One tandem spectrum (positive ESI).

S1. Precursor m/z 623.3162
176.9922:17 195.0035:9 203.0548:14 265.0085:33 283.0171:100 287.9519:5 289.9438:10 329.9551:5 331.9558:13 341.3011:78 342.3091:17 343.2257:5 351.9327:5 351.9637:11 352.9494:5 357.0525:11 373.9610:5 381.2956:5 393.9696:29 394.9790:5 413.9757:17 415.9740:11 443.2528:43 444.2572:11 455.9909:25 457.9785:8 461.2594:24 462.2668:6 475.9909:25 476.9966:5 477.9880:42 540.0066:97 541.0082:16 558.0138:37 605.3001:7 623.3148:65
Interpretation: Tentatively the lipid LPI 18:0 (C27H53O12P, [M+Na]+). Observed at 6.7 min.

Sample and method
Source given for the study: animalia
Acquired on: maXis
Preparation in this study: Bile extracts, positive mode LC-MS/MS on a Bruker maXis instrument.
Method: positive mode LC-MS/MS, maXis
Material: bile
Data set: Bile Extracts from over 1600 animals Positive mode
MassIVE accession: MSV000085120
